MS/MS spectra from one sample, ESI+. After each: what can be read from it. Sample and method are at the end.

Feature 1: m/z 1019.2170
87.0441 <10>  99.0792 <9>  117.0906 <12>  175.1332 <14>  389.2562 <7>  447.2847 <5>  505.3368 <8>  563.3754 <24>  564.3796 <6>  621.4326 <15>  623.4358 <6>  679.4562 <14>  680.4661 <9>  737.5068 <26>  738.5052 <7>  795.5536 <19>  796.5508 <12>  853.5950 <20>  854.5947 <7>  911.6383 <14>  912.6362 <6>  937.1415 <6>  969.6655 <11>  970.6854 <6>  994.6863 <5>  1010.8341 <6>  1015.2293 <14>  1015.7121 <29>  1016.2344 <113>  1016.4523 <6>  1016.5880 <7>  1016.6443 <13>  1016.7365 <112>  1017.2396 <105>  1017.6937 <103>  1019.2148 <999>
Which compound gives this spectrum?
Low-mass fragments fit 117.0906 C6H13O2+, 87.0441 C4H7O2+. Observed at 10.4 min.

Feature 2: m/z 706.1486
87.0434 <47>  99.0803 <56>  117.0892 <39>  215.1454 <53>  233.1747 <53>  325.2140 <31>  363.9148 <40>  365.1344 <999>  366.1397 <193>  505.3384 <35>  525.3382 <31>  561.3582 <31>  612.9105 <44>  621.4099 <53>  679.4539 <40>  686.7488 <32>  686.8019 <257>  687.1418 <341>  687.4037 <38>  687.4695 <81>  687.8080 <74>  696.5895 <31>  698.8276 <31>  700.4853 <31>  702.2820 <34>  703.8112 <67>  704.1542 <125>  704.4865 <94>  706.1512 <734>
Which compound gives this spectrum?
Low-mass fragments fit 99.0803 C6H11O+. Observed at 10.4 min.

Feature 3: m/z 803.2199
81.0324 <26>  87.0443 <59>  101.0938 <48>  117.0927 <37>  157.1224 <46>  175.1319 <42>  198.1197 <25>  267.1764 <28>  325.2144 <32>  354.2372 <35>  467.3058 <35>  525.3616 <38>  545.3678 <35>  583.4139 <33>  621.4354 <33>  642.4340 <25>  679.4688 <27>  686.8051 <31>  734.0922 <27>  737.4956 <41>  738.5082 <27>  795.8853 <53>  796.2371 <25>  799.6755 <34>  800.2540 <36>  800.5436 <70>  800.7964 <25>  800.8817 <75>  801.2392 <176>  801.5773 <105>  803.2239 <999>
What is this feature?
Low-mass fragments fit 157.1224 C9H17O2+, 87.0443 C4H7O2+. Observed at 10.4 min.

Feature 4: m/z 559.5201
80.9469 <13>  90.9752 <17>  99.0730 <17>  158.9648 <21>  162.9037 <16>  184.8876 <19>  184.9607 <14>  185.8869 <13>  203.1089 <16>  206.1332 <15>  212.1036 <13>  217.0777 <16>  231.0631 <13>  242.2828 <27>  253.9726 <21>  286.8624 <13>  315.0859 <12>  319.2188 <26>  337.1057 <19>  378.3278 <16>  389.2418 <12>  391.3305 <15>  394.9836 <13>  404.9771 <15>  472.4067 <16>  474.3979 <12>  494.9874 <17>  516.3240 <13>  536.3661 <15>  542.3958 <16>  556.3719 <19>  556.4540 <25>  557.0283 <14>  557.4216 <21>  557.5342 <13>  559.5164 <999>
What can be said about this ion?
Reads as inorganic or metal-containing ion. A better scan would help confirm this. Observed at 10.4 min.

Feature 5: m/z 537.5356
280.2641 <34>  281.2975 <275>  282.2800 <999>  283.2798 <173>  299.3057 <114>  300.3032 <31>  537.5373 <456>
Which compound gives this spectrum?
The ion is C34H69N2O2+. A better scan would help confirm this. Observed at 10.4 min.

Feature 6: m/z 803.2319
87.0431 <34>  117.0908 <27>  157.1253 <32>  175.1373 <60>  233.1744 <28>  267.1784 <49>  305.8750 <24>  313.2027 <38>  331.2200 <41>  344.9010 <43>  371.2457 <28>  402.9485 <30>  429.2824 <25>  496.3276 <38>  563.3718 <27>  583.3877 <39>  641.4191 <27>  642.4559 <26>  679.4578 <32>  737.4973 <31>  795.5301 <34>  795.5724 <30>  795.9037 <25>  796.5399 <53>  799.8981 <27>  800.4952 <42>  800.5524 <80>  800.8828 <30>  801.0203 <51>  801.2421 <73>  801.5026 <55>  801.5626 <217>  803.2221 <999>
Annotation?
Low-mass fragments fit 117.0908 C6H13O2+, 87.0431 C4H7O2+. Observed at 10.4 min.

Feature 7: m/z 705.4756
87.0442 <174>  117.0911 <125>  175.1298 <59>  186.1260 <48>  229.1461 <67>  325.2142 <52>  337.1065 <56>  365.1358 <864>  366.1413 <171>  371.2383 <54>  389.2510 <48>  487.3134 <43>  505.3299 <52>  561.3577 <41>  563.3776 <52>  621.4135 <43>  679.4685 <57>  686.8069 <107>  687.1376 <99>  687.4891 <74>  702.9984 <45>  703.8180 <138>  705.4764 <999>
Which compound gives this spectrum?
Low-mass fragments fit 117.0911 C6H13O2+, 87.0442 C4H7O2+. Observed at 10.4 min.

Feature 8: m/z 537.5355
281.2960 <185>  282.2791 <999>[C18H36NO+]  283.2823 <208>  299.3047 <205>[C18H39N2O+]  300.3072 <37>  537.5361 <496>[C34H69N2O2+ (precursor)]
Best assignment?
Tentatively N-[2-(hexadecanoylamino)ethyl]hexadecanamide, CCCCCCCCCCCCCCCC(=O)NCCNC(=O)CCCCCCCCCCCCCCC or a related isomer (C34H68N2O2, [M+H]+). Class: Fatty Acyls. Observed at 10.5 min.
Chance of each structure for C34H68N2O2 [M+H]+: 68% N-[2-(hexadecanoylamino)ethyl]hexadecanamide, CCCCCCCCCCCCCCCC(=O)NCCNC(=O)CCCCCCCCCCCCCCC; 32% something else

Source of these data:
Sample origin: Homo sapiens
Instrument: maXis
Study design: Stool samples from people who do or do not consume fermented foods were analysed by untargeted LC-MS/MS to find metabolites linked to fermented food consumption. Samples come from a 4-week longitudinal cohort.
Material: feces
Dataset: Danone fermentation study
